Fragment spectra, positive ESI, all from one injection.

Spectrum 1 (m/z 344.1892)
71.0859 = 187 C5H11+
81.0702 = 294 C6H9+
95.0856 = 312 C7H11+
155.1427 = 365 C10H19O+
222.1857 = 999 C14H24NO+
223.1692 = 329 C14H23O2+
239.1463 = 838 C14H23OS+
240.1960 = 227 C14H26NO2+
258.1526 = 207 C13H24NO2S+
344.1898 = 803 C17H30NO4S+ (precursor)
ID: C17H30NO4S+; most likely C17H29NO4S as [M+H]+. No structure assigned. Retention time: 4.1 min.

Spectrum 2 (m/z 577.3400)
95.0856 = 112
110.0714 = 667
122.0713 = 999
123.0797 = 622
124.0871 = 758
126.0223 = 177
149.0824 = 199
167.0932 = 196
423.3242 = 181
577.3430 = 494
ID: Small ions: 95.0856 C7H11+. Retention time: 4.1 min.

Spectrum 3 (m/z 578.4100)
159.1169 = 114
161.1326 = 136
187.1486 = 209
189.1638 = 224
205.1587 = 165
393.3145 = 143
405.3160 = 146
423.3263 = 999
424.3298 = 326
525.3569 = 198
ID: C33H56NO7+; most likely C33H52O7 as [M+NH4]+. No structure assigned. Retention time: 4.2 min.

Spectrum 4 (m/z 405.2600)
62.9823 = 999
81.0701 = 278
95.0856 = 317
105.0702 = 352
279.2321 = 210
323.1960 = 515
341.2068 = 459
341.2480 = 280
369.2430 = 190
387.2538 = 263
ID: Small ions: 105.0702 C8H9+, 95.0856 C7H11+, 81.0701 C6H9+. Retention time: 4.2 min.

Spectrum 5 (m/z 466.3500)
95.0856 = 125 C7H11+
126.0221 = 391
145.1015 = 96 C11H13+
206.0483 = 350
385.2738 = 183 C25H37O3+
395.2954 = 344 C27H39O2+
396.2988 = 118
413.3056 = 999 C27H41O3+
414.3096 = 324
466.3535 = 103 C27H48NO5+ (precursor)
ID: C27H48NO5+; most likely C27H44O5 as [M+NH4]+. No structure assigned. Class: Steroids and steroid derivatives. Retention time: 4.3 min.
Candidates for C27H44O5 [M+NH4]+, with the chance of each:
- 7beta,12alpha-Dihydroxy-3-oxo-5beta-cholestan-26-oic acid, CC(CCCC(C)C1CCC2C3C(O)CC4CC(=O)CCC4(C)C3CC(O)C12C)C(=O)O 0.15
- CC(CCC(O)C(C)C(=O)O)C1CCC2C3C(O)C=C4CC(O)CCC4(C)C3CCC12C 0.08
- C=CCC1C(O)C2C(CC(O)C3(C)C(C(C)CCC(=O)O)CCC23)C2(C)CCC(O)CC12 0.07
- not listed 0.70

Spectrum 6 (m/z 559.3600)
145.1013 = 257 C11H13+
163.1483 = 251 C12H19+
173.1328 = 315 C13H17+
175.1481 = 485 C13H19+
185.1325 = 259 C14H17+
187.1482 = 881 C14H19+
189.1639 = 250 C14H21+
201.1638 = 999 C15H21+
421.3108 = 307 C29H41O2+
439.3214 = 484 C29H43O3+
ID: C33H51O7+; most likely C33H50O7 as [M+H]+. No structure assigned. Class: Prenol lipids. Retention time: 4.4 min.

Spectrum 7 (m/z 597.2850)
126.0221 = 598 C2H8NO3S+
175.1479 = 100 C13H19+
201.1635 = 171 C15H21+
208.0642 = 146 C7H14NO4S+
215.1794 = 106 C16H23+
337.2515 = 196
339.2683 = 114 C24H35O+
462.2674 = 197 C22H40NO9+
464.2834 = 999
465.2854 = 275
ID: [M+NH4]+ of C26H45NO9S2; a weak lead is Taurochenodeoxycholic acid 3-sulfate, CC(CCC(=O)NCCS(=O)(=O)O)C1CCC2C3C(O)CC4CC(OS(=O)(=O)O)CCC4(C)C3CCC12C or something close to it. Retention time: 4.2 min.
Candidates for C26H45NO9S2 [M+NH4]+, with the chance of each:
- Taurochenodeoxycholic acid 3-sulfate, CC(CCC(=O)NCCS(=O)(=O)O)C1CCC2C3C(O)CC4CC(OS(=O)(=O)O)CCC4(C)C3CCC12C 0.18
- Taurochenodeoxycholic acid 7-sulfate, CC(CCC(=O)NCCS(=O)(=O)O)C1CCC2C3C(OS(=O)(=O)O)CC4CC(O)CCC4(C)C3CCC12C 0.04
- not listed 0.78

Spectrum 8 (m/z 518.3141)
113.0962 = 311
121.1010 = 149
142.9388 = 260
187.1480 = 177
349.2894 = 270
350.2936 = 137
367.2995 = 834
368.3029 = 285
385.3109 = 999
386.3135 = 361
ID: Ion formula probably C26H48NO7S+. This scan alone may not settle the call. Retention time: 4.3 min.

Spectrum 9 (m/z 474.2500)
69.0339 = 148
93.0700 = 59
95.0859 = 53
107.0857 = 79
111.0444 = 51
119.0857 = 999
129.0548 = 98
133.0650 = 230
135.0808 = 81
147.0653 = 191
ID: Small ions: 119.0857 C9H11+, 107.0857 C8H11+, 95.0859 C7H11+, 93.0700 C7H9+. Formula candidates: C26H36NO7+, score 0.38. Retention time: 4.3 min.

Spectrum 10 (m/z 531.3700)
95.0856 = 44 C7H11+
109.1014 = 46 C8H13+
119.0858 = 31 C9H11+
149.1331 = 27 C11H17+
381.3159 = 97 C27H41O+
397.3054 = 31
399.3258 = 269 C27H43O2+
413.3067 = 27 C27H41O3+
414.3103 = 44 C27H42O3+•
531.3705 = 999 C32H51O6+ (precursor)
ID: Ion formula probably C32H51O6+. Retention time: 4.3 min.
Candidates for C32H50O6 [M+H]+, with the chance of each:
- C=C1CCC(O)CC1=CC=C1CC(OC(=O)CCCC(=O)O)CC2(C)C1CCC2C(C)CCCC(C)(C)O 0.07
- C=C1CCC(OC(=O)CCCC(=O)O)CC1=CC=C1CCCC2(C)C1CCC2C(C)CCC(O)C(C)(C)O 0.04
- not listed 0.89

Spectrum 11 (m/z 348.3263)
58.0657 = 175 C3H8N+
91.0543 = 445 C7H7+
92.0576 = 25
131.0015 = 24
149.0123 = 47
256.2635 = 243 C16H34NO+
257.2670 = 54
285.1614 = 33
294.1664 = 69
348.3265 = 999 C23H42NO+ (precursor)
ID: C23H42NO+; most likely C23H42NO as [M]+. No structure assigned. Class: Benzene and substituted derivatives. Retention time: 4.3 min.
Candidates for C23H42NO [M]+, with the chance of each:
- CCCCCCCCCCCCC(O)C[N+](C)(C)Cc1ccccc1 (in silico) 0.16
- not listed 0.84

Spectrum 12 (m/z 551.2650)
395.2257 = 62
413.2383 = 100 C22H37O5S+
453.2978 = 999 C27H42NaO4+
454.3009 = 306
511.2031 = 65
ID: Ion formula probably C27H44NaO8S+. Class: Steroids and steroid derivatives. Retention time: 4.2 min.

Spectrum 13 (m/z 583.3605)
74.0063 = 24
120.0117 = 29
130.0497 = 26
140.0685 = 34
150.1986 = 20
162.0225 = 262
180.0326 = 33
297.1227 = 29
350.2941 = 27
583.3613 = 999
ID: Ion formula probably C33H52NaO7+. This ion alone may not settle the call. Retention time: 4.4 min.

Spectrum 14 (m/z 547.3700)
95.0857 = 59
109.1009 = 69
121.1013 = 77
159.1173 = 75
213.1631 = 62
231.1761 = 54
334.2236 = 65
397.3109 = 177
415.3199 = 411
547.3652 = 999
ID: Small ions: 159.1173 C12H15+, 121.1013 C9H13+, 109.1009 C8H13+, 95.0857 C7H11+. Retention time: 4.1 min.

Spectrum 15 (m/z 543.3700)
95.0858 = 157 C7H11+
119.0853 = 127 C9H11+
133.1013 = 145 C10H13+
162.1124 = 368
213.1641 = 140 C16H21+
393.2769 = 135 C27H37O2+
405.3143 = 242 C29H41O+
411.2896 = 403 C27H39O3+
423.3267 = 999 C29H43O2+
424.3297 = 375
ID: Ion formula probably C33H51O6+. This scan alone may not settle the call. Retention time: 4.2 min.

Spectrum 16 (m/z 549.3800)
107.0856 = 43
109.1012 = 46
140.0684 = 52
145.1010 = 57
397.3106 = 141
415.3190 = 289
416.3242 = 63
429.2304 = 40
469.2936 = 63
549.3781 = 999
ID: Small ions: 145.1010 C11H13+, 109.1012 C8H13+, 107.0856 C8H11+. Retention time: 4.1 min.

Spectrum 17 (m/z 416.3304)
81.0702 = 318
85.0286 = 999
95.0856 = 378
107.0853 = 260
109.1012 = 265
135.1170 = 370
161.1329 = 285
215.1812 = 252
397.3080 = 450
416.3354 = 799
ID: Small ions: 161.1329 C12H17+, 135.1170 C10H15+, 109.1012 C8H13+, 107.0853 C8H11+, 95.0856 C7H11+, 85.0286 C4H5O2+, 81.0702 C6H9+. Retention time: 4.3 min.

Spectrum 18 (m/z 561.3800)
95.0856 = 416 C7H11+
109.1012 = 276 C8H13+
121.1014 = 281 C9H13+
135.1171 = 308 C10H15+
173.1326 = 362 C13H17+
187.1482 = 525 C14H19+
191.1793 = 999 C14H23+
203.1790 = 296 C15H23+
233.1541 = 485 C15H21O2+
441.3344 = 301 C29H45O3+
ID: Ion formula probably C33H53O7+. Retention time: 4.3 min.

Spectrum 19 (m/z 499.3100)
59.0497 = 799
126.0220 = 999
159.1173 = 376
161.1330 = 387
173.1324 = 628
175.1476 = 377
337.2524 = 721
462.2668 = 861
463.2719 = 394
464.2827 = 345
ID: Small ions: 173.1324 C13H17+, 161.1330 C12H17+, 159.1173 C12H15+, 59.0497 C3H7O+. Retention time: 4.1 min.

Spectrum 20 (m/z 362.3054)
58.0657 = 178 C3H8N+
91.0543 = 484 C7H7+
92.0577 = 30
270.2426 = 253 C16H32NO2+
271.2459 = 44
362.3058 = 999 C23H40NO2+ (precursor)
ID: Likely C[N+](C)(CCCCCCCCCCCCCC(=O)O)Cc1ccccc1 or a close isomer (C23H40NO2, [M]+). Class: Benzene and substituted derivatives. Retention time: 4.3 min.
Candidates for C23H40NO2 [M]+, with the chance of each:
- C[N+](C)(CCCCCCCCCCCCCC(=O)O)Cc1ccccc1 0.77
- not listed 0.23

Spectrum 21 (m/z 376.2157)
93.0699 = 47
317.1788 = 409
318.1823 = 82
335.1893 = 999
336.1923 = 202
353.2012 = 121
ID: Formula candidates: C18H34NO5S+, score 0.18. Retention time: 4.2 min.

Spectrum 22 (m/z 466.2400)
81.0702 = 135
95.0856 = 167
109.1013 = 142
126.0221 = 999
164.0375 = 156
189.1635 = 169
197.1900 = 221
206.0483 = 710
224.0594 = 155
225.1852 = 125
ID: Small ions: 109.1013 C8H13+, 95.0856 C7H11+, 81.0702 C6H9+. Retention time: 4.3 min.

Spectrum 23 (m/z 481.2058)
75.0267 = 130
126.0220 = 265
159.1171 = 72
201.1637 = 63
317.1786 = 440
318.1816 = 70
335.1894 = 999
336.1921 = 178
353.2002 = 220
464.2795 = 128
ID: Small ions: 159.1171 C12H15+. Formula candidates: C24H34KN4O2S+, score 0.48. Retention time: 4.2 min.

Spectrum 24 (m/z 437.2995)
109.1013 = 179 C8H13+
125.0961 = 212 C8H13O+
194.0817 = 206 C10H12NO3+
204.1747 = 999 C14H22N+
267.2069 = 794 C15H27N2O2+
276.1953 = 577 C17H26NO2+
285.1597 = 357
313.1530 = 343
339.2275 = 331 C18H31N2O4+
437.3007 = 679 C24H41N2O5+ (precursor)
ID: Ion formula probably C24H41N2O5+. Retention time: 4.3 min.

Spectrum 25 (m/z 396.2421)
71.0858 = 408 C5H11+
81.0703 = 594 C6H9+
95.0857 = 404 C7H11+
97.1013 = 547 C7H13+
121.1013 = 556 C9H13+
125.0963 = 417 C8H13O+
141.1274 = 999 C9H17O+
189.1125 = 605 C9H17O4+
279.2315 = 912
379.2158 = 575 C18H35O6S+
ID: Ion formula probably C18H38NO6S+. Retention time: 4.4 min.
Candidates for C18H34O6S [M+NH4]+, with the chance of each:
- CCCCCCCCC(=O)C(CCCCCCCC(=O)O)S(=O)(=O)O (in silico) 0.12
- 8-(3-octyloxiran-2-yl)-8-sulfooctanoic acid, CCCCCCCCC1OC1C(CCCCCCC(=O)O)S(=O)(=O)O 0.07
- 9-(3-heptyloxiran-2-yl)-9-sulfononanoic acid, CCCCCCCC1OC1C(CCCCCCCC(=O)O)S(=O)(=O)O 0.04
- not listed 0.77

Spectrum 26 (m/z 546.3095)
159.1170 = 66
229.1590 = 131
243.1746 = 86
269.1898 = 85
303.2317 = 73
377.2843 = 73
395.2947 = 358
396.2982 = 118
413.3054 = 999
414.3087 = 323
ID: Ion formula probably C27H48NO8S+. Retention time: 4.2 min.

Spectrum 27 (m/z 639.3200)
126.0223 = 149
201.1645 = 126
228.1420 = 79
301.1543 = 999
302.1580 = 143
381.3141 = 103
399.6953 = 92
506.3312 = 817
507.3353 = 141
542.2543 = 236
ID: Not annotated. Retention time: 4.1 min.

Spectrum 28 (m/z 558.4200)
57.0341 = 63 C3H5O+
59.0497 = 999 C3H7O+
95.0856 = 52 C7H11+
117.0911 = 388 C6H13O2+
175.1334 = 159 C9H19O3+
185.1322 = 43 C14H17+
187.1484 = 45 C14H19+
191.1796 = 100 C14H23+
203.1802 = 45 C15H23+
439.3216 = 64
ID: [M+NH4]+ of C27H56O10, probably PPG (9), CC(O)COC(C)COC(C)COC(C)COC(C)COC(C)COC(C)COC(C)COC(C)CO. Retention time: 4.3 min.
Candidates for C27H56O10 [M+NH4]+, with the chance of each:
- PPG (9), CC(O)COC(C)COC(C)COC(C)COC(C)COC(C)COC(C)COC(C)COC(C)CO 0.87
- not listed 0.13

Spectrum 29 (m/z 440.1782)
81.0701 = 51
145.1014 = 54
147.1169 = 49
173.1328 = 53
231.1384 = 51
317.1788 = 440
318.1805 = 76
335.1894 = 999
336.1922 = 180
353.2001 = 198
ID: Small ions: 173.1328 C13H17+, 145.1014 C11H13+, 81.0701 C6H9+. Retention time: 4.3 min.

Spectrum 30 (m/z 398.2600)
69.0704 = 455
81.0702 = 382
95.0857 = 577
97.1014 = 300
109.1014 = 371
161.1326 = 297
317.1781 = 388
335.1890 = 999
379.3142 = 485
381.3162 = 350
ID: Small ions: 161.1326 C12H17+, 109.1014 C8H13+, 97.1014 C7H13+, 95.0857 C7H11+, 81.0702 C6H9+, 69.0704 C5H9+. Retention time: 4.3 min.

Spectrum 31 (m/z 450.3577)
81.0702 = 136 C6H9+
95.0857 = 139 C7H11+
109.1014 = 136 C8H13+
135.1168 = 141 C10H15+
161.1326 = 154 C12H17+
175.1484 = 125 C13H19+
215.1795 = 142 C16H23+
397.3112 = 139 C27H41O2+
415.3209 = 999 C27H43O3+
416.3245 = 319
ID: C27H48NO4+; most likely C27H44O4 as [M+NH4]+. No structure assigned. Class: Steroids and steroid derivatives. Retention time: 4.3 min.

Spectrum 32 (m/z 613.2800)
126.0220 = 339 C2H8NO3S+
208.0639 = 124 C7H14NO4S+
227.1440 = 127 C16H19O+
319.2415 = 218
337.2527 = 437
338.2556 = 133
462.2678 = 999
463.2712 = 321
480.2781 = 343 C22H42NO10+
498.2885 = 200
ID: [M+NH4]+ of C26H45NO10S2; a weak lead is 3-Sulfocholyltaurine, CC(CCC(=O)NCCS(=O)(=O)O)C1CCC2C3C(O)CC4CC(OS(=O)(=O)O)CCC4(C)C3CC(O)C12C or something close to it. Class: Steroids and steroid derivatives. Retention time: 4.2 min.
Candidates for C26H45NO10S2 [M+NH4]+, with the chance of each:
- 3-Sulfocholyltaurine, CC(CCC(=O)NCCS(=O)(=O)O)C1CCC2C3C(O)CC4CC(OS(=O)(=O)O)CCC4(C)C3CC(O)C12C 0.28
- CC(CCC(=O)NCCS(=O)(=O)O)C1CCC2C3C(OS(=O)(=O)O)CC4CC(O)CCC4(C)C3CC(O)C12C 0.14
- CC(CCC(=O)NCCS(=O)(=O)O)C1CCC2C3C(O)CC4CC(O)CCC4(C)C3CC(OS(=O)(=O)O)C12C (in silico) 0.03
- not listed 0.55

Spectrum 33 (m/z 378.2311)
67.0547 = 656 C5H7+
81.0701 = 999 C6H9+
95.0857 = 892 C7H11+
109.1013 = 358 C8H13+
123.1169 = 240 C9H15+
137.1327 = 256 C10H17+
151.1481 = 113 C11H19+
173.1328 = 185 C13H17+
279.2317 = 895 C18H31O2+
280.2349 = 196
ID: C18H36NO5S+; most likely C18H32O5S as [M+NH4]+. No structure assigned. Retention time: 4.4 min.

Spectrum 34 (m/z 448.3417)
109.1016 = 149 C8H13+
145.1016 = 127 C11H13+
229.1587 = 214 C16H21O+
243.1747 = 130 C17H23O+
269.1900 = 136
303.2320 = 123 C20H31O2+
395.2949 = 460 C27H39O2+
396.2981 = 123
413.3052 = 999 C27H41O3+
414.3081 = 316
ID: [M+NH4]+ of C27H42O4; a weak lead is CC(CCCC(C)C1CCC2C3C(O)CC4=CC(=O)CCC4(C)C3CCC12C)C(=O)O or something close to it. Class: Steroids and steroid derivatives. Retention time: 4.2 min.
Candidates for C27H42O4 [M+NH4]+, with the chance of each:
- CC(CCCC(C)C1CCC2C3C(O)CC4=CC(=O)CCC4(C)C3CCC12C)C(=O)O 0.28
- not listed 0.72

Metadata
Organism or sample type: Mus musculus
Acquired on: Q Exactive
Preparation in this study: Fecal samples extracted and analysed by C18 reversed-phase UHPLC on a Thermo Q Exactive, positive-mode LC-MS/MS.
Medium: high-fat diet
Latitude and longitude as deposited: 42.06 N, 87.67 W
Treatment: sleep disruption
Time: day 4 of sleep disruption
Strain: C57BL/6N
Method: C18 RP UHPLC, Q Exactive, positive mode
Material: feces
Project: ONR MouseStudy
